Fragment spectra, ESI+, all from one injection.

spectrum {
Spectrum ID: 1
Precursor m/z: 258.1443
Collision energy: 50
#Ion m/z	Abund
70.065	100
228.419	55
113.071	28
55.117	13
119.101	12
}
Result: C11H20N3O4+; most likely C11H19N3O4 as [M+H]+. No structure assigned. Likely class: Carboxylic acids and derivatives. Confidence 0.79. Eluted at 163 s.
Candidates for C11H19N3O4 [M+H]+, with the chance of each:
13% Ala-Pro-Ala, CC(N)C(=O)N1CCCC1C(=O)NC(C)C(=O)O
87% other
Annotated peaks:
113.071 = C5H9N2O+
70.065 = C4H8N+

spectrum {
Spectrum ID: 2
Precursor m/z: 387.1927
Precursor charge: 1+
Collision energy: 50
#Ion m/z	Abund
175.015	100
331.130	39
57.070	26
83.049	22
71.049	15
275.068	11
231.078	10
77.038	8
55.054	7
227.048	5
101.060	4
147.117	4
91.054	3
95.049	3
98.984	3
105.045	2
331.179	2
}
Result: Precursor loses C4H8 to 331.130. Tentative formulas, best first: C19H32O6P+ (85% of fragment height). The first would be C19H31O6P as [M+H]+. Under C19H32O6P+: fragments: 331.130 C15H24O6P+, 275.068 C11H16O6P+, 231.078 C10H16O4P+, 175.015 C6H8O4P+, 101.060 C5H9O2+, 83.049 C5H7O+, 77.038 C6H5+, 71.049 C4H7O+, 57.070 C4H9+, 55.054 C4H7+. Eluted at 45 s.

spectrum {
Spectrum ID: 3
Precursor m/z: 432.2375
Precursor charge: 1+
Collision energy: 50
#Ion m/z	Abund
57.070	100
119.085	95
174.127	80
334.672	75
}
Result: Best ion formula, uncertain: C24H34NO6+. Confidence 0.51. Eluted at 45 s.
Annotated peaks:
174.127 = C12H16N+
119.085 = C9H11+
57.070 = C4H9+

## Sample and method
Organism or sample type: Escherichia coli
Mass spectrometer: Thermo Orbitrap Exploris 240
Time: 0 h
Strain: clinical isolate
Material: culture supernatant
Dose: 4x MIC
Dataset: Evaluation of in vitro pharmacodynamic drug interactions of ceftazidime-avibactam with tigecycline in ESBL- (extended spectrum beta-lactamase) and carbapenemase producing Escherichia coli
